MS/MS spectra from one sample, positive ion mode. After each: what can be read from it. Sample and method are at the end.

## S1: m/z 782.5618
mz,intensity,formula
307.2625,100,C20H35O2+
89.0597,33,C4H9O2+
95.0855,21,C7H11+
81.0701,19,C6H9+
133.0859,17,C6H13O3+
109.1013,9,C8H13+
93.0698,5,C7H9+
177.1122,4,C8H17O4+
123.1166,4,C9H15+
83.0856,4,C6H11+
87.0441,3,
137.1327,3,
107.0858,3,
-> C40H80NO13+; most likely C40H76O13 as [M+NH4]+. No structure assigned. (p = 0.80). RT = 6.3 min.
Structure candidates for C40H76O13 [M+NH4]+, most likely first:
- CCCCCC=CCC=CCCCCCCCC(=O)OCCOCCOCCOCCOCCOCCOCCOCCOCCOCCOCCO (in silico) 0.20
- none of these 0.80

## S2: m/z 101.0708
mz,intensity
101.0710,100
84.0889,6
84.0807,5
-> Best ion formula, uncertain: C4H9N2O+. RT = 5.7 min

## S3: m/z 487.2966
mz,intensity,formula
375.1719,100,C21H28O4P+ loss of C8H16
319.1090,69,C17H20O4P+ loss of C12H24
263.0464,58,C13H12O4P+
431.2343,17,C25H36O4P+ loss of C4H8
-> Tentatively CC(C)(C)c1cc2c(c(C(C)(C)C)c1)OP(=O)(O)Oc1c(cc(C(C)(C)C)cc1C(C)(C)C)C2 (C29H43O4P, [M+H]+). Likely class: Organic phosphoric acids and derivatives. (p = 0.54). RT = 6.1 min.
Structure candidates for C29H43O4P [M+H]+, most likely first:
- CC(C)(C)c1cc2c(c(C(C)(C)C)c1)OP(=O)(O)Oc1c(cc(C(C)(C)C)cc1C(C)(C)C)C2 0.54
- CC(C)(C)c1ccc2c(C(C)(C)C)c1Cc1c(C(C)(C)C)ccc(c1C(C)(C)C)OP(=O)(O)O2 0.04
- COP1(=O)Oc2c(cc(C(C)(C)C)cc2C(C)(C)C)-c2cc(C(C)(C)C)cc(C(C)(C)C)c2O1 0.04
- CC(C)(C)c1cc2c(c(C(C)(C)C)c1)Cc1c(cc(C(C)(C)C)cc1C(C)(C)C)OP(=O)(O)O2 0.04
- none of these 0.34

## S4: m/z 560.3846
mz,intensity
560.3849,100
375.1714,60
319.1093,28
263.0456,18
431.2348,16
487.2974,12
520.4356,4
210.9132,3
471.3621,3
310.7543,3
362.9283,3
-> Candidate ion formulas, none certain: C35H50N3O3+ (score 0.19, explains 79%). RT = 6.1 min

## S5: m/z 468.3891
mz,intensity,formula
89.0597,100,
133.0859,45,
451.3629,23,C24H51O7+ loss of NH3
85.1013,17,C6H13+
177.1120,12,
283.1749,11,C12H27O7+ loss of C12H27N
257.2470,9,C16H33O2+
111.1169,3,
-> C24H54NO7+; most likely C24H50O7 as [M+NH4]+. No structure assigned. Likely class: Organooxygen compounds. (p = 0.82). RT = 5.8 min.
Structure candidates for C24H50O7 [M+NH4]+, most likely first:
- Hexaethylene glycol monododecyl ether, CCCCCCCCCCCCOCCOCCOCCOCCOCCOCCO 0.38
- CCCCCCCCCCC(C)OCCOCCOCCOCCOCCOCCO (in silico) 0.05
- none of these 0.57

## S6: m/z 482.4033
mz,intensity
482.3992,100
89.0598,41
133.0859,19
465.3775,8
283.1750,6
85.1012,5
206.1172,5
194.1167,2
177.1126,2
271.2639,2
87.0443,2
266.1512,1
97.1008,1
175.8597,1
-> Losses from the precursor: NH3 to 465.3775. Low-mass fragments fit 89.0598 C4H9O2+, 85.1012 C6H13+. RT = 6.1 min

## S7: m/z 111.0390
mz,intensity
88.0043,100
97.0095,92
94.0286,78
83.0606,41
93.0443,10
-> No annotation. RT = 5.9 min

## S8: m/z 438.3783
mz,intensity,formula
89.0597,100,
239.1487,65,C10H23O6+ loss of C13H29N
133.0858,61,
177.1122,9,
151.0963,7,C6H15O4+
195.1222,5,C8H19O5+
-> C23H52NO6+; most likely C23H48O6 as [M+NH4]+. No structure assigned. Likely class: Organooxygen compounds. (p = 0.89). RT = 6.0 min.
Structure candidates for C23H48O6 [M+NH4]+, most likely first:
- 2-[2-[2-[2-(2-tridecoxyethoxy)ethoxy]ethoxy]ethoxy]ethanol, CCCCCCCCCCCCCOCCOCCOCCOCCOCCO 0.20
- CCCCCCCCCCCC(C)OCCOCCOCCOCCOCCO (in silico) 0.11
- none of these 0.69

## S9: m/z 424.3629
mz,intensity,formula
89.0597,100,
133.0860,61,
239.1487,55,C10H23O6+ loss of C12H27N
177.1115,9,
90.9770,5,
220.9350,4,
195.1230,3,
-> Likely Laureth-5, CCCCCCCCCCCCOCCOCCOCCOCCOCCO or a close isomer (C22H46O6, [M+NH4]+). Likely class: Organooxygen compounds. (p = 0.78). RT = 5.7 min.
Structure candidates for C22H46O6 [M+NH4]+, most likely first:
- Laureth-5, CCCCCCCCCCCCOCCOCCOCCOCCOCCO 0.49
- CCCCCCCCCCC(C)OCCOCCOCCOCCOCCO 0.17
- CCCCCCCCCC(CC)OCCOCCOCCOCCOCCO 0.09
- CCCCCCCC(CCCC)OCCOCCOCCOCCOCCO 0.04
- none of these 0.21

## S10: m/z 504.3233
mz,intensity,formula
375.1717,100,C21H28O4P+ loss of C8H19N
319.1089,51,C17H20O4P+ loss of C12H27N
431.2341,33,C25H36O4P+ loss of C4H11N
263.0463,25,C13H12O4P+
487.2966,19,C29H44O4P+ loss of NH3
-> Tentatively CC(C)(C)c1cc2c(c(C(C)(C)C)c1)OP(=O)(O)Oc1c(cc(C(C)(C)C)cc1C(C)(C)C)C2 (C29H43O4P, [M+NH4]+). (p = 0.63). RT = 6.1 min.
Structure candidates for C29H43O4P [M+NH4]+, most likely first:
- CC(C)(C)c1cc2c(c(C(C)(C)C)c1)OP(=O)(O)Oc1c(cc(C(C)(C)C)cc1C(C)(C)C)C2 0.63
- none of these 0.37

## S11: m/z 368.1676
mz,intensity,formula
368.1679,100,precursor
325.1128,22,C19H19NO2S+•
218.0634,14,C12H12NOS+ loss of C10H14O
353.1446,9,C21H23NO2S+•
335.1885,4,C22H25NO2+•
219.0709,3,C12H13NOS+•
310.0889,3,C18H16NO2S+ loss of C4H10
194.0634,2,C10H12NOS+ loss of C12H14O
292.1329,2,C19H18NO2+ loss of C3H8S
320.1646,2,C21H22NO2+ loss of CH4S
203.0398,2,
185.0840,1,
161.0834,1,
340.1375,1,C20H22NO2S+ loss of C2H4
338.1201,1,C20H20NO2S+ loss of C2H6
334.1794,1,C22H24NO2+ loss of H2S
293.1405,1,
-> C22H26NO2S+; most likely C22H25NO2S as [M+H]+. No structure assigned. (p = 0.81). RT = 5.6 min

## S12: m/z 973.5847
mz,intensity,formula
375.1720,100,C21H28O4P+
319.1091,54,C17H20O4P+
431.2343,31,
263.0463,26,C13H12O4P+
487.2971,12,
-> Best ion formula, uncertain: C58H87O8P2+. (p = 0.83). RT = 6.1 min.
Structure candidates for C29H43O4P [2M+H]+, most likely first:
- CC(C)(C)c1cc2c(c(C(C)(C)C)c1)OP(=O)(O)Oc1c(cc(C(C)(C)C)cc1C(C)(C)C)C2 0.30
- none of these 0.70

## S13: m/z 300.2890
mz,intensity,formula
300.2892,100,precursor
283.2630,97,C18H35O2+ loss of NH3
282.2787,37,C18H36NO+ loss of H2O
95.0856,28,C7H11+
85.1013,25,C6H13+
81.0701,19,C6H9+
83.0857,13,C6H11+
109.1012,11,C8H13+ loss of C10H25NO2
97.1011,7,C7H13+
123.1166,6,C9H15+ loss of C9H23NO2
-> Likely Palmitoylethanolamide, CCCCCCCCCCCCCCCC(=O)NCCO or a close isomer (C18H37NO2, [M+H]+). (p = 0.76). RT = 5.9 min.
Structure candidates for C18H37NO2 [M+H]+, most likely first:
- Palmitoylethanolamide, CCCCCCCCCCCCCCCC(=O)NCCO 0.76
- 2-aminoethyl hexadecanoate, CCCCCCCCCCCCCCCC(=O)OCCN 0.04
- none of these 0.20

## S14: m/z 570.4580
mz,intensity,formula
89.0597,100,C4H9O2+
133.0859,59,C6H13O3+
371.2275,23,C16H35O9+ loss of C13H29N
181.0971,22,
177.1122,16,C8H17O4+
237.1595,16,
441.2749,12,
329.1492,9,
385.2120,8,
219.1743,4,
87.0443,4,
-> C29H64NO9+; most likely C29H60O9 as [M+NH4]+. No structure assigned. This scan alone may not settle the call. (p = 0.85). RT = 6.0 min.
Structure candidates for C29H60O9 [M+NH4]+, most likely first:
- CCCCCCCCCCCCCOCCOCCOCCOCCOCCOCCOCCOCCO 0.19
- CCCCCCCCCCCCOCCOCCOCCOCCOCCOCCOCCOCCOC 0.03
- CC(C)CCCCCCCCCCOCCOCCOCCOCCOCCOCCOCCOCCO 0.03
- none of these 0.75

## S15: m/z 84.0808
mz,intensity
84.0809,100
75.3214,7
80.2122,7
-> Best ion formula, uncertain: C5H10N+. This scan alone may not settle the call. RT = 5.7 min

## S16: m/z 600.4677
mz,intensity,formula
89.0598,100,C4H9O2+
133.0860,44,C6H13O3+
85.1013,18,C6H13+
177.1121,14,C8H17O4+
87.0443,8,C4H7O2+
583.4394,6,C30H63O10+ loss of NH3
117.0909,6,C6H13O2+
257.2470,5,C16H33O2+
-> [M+NH4]+ of C30H62O10; a weak lead is CCCCCCCCCCOCC(C)OCC(C)OCCOCCOCCOCCOCCOCCOCCO or something close to it. Likely class: Organooxygen compounds. (p = 0.50). RT = 5.7 min.
Structure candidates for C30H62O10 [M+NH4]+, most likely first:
- CCCCCCCCCCOCC(C)OCC(C)OCCOCCOCCOCCOCCOCCOCCO 0.50
- Polidocanol, CCCCCCCCCCCCOCCOCCOCCOCCOCCOCCOCCOCCOCCO 0.03
- none of these 0.47

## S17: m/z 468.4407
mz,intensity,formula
468.4413,100,precursor
368.3525,91,C23H46NO2+ loss of C6H12O
311.2940,76,C20H39O2+ loss of C9H19NO
102.0914,28,C5H12NO+
328.3204,12,C20H42NO2+ loss of C9H16O
85.0649,6,C5H9O+
123.1168,5,C9H15+
84.0809,5,C5H10N+
81.0701,4,C6H9+
-> Likely CCCCCCCCCCCCCCCCCC(=O)OCCN1C(C)(C)CC(O)CC1(C)C or a close isomer (C29H57NO3, [M+H]+). Likely class: Fatty Acyls. (p = 0.71). RT = 6.3 min.
Structure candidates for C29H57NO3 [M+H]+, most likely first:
- CCCCCCCCCCCCCCCCCC(=O)OCCN1C(C)(C)CC(O)CC1(C)C 0.71
- none of these 0.29

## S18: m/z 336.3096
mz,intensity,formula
89.0598,100,
151.0964,42,C6H15O4+ loss of C12H27N
133.0858,24,
90.9767,23,
85.1013,22,C6H13+
319.2849,19,C18H39O4+ loss of NH3
95.0855,18,C7H11+
81.0700,14,C6H9+
97.1014,14,C7H13+
83.0857,7,C6H11+
109.1010,7,C8H13+
158.9639,6,
107.0705,6,C4H11O3+
121.1016,6,C9H13+
301.2891,4,
86.0600,4,
111.0804,4,
123.1167,4,
-> Likely Triethylene Glycol Monododecyl Ether, CCCCCCCCCCCCOCCOCCOCCO or a close isomer (C18H38O4, [M+NH4]+). Likely class: Organooxygen compounds. (p = 0.71). RT = 5.8 min.
Structure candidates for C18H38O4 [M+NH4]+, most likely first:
- Triethylene Glycol Monododecyl Ether, CCCCCCCCCCCCOCCOCCOCCO 0.71
- none of these 0.29

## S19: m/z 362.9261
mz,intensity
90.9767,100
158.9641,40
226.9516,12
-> Likely salt cluster ion: C5H5O10Na6+. (p = 0.94). RT = 6.2 min

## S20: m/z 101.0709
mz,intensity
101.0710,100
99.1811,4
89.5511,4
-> The ion is C4H9N2O+. This scan alone may not settle the call. RT = 6.1 min

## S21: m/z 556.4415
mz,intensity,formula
89.0597,100,C4H9O2+
133.0859,44,C6H13O3+
85.1012,17,C6H13+
177.1121,13,C8H17O4+
539.4156,13,C28H59O9+ loss of NH3
371.2287,7,C16H35O9+ loss of C12H27N
257.2475,7,C16H33O2+
87.0442,5,C4H7O2+
117.0909,5,C6H13O2+
90.9768,5,
301.2735,4,
111.1168,3,
97.1013,3,
-> [M+NH4]+ of C28H58O9; a weak lead is Octaethylene glycol monododecyl ether, CCCCCCCCCCCCOCCOCCOCCOCCOCCOCCOCCOCCO or something close to it. Likely class: Organooxygen compounds. (p = 0.58). RT = 5.7 min.
Structure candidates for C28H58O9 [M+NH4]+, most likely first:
- Octaethylene glycol monododecyl ether, CCCCCCCCCCCCOCCOCCOCCOCCOCCOCCOCCOCCO 0.58
- none of these 0.42

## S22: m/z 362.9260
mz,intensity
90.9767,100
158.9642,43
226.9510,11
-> Likely salt cluster ion: C5H5O10Na6+. (p = 0.94). RT = 5.9 min

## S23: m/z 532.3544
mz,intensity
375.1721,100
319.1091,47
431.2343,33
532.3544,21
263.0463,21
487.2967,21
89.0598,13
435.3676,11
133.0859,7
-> Best ion formula, uncertain: C24H54NO9S+. This scan alone may not settle the call. RT = 6.3 min

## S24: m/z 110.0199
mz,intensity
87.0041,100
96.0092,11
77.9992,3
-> Likely magnesium adduct ion: MgC2H4N3O+. (p = 0.92). RT = 5.7 min

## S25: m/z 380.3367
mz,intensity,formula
89.0597,100,
133.0859,35,
363.3106,31,C20H43O5+ loss of NH3
195.1226,23,C8H19O5+ loss of C12H27N
85.1012,18,C6H13+
177.1117,7,
107.0699,5,C4H11O3+
151.0965,4,
-> Likely 3,6,9,12-Tetraoxatetracosan-1-ol, CCCCCCCCCCCCOCCOCCOCCOCCO or a close isomer (C20H42O5, [M+NH4]+). (p = 0.83). RT = 5.8 min.
Structure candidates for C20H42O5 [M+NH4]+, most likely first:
- 3,6,9,12-Tetraoxatetracosan-1-ol, CCCCCCCCCCCCOCCOCCOCCOCCO 0.83
- 2-[2-[2-[2-(3-methylundecoxy)ethoxy]ethoxy]ethoxy]ethanol, CCCCCCCCC(C)CCOCCOCCOCCOCCO 0.06
- none of these 0.11

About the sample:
Organism: Homo sapiens
MS platform: Q Exactive
Clinical group: no disease reported
Material: tooth powder
Method: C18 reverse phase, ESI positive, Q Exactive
Extract: methanol-water (1:1)
Study: phase2 1000 teeth
Tags: Teeth, Stains
Accession: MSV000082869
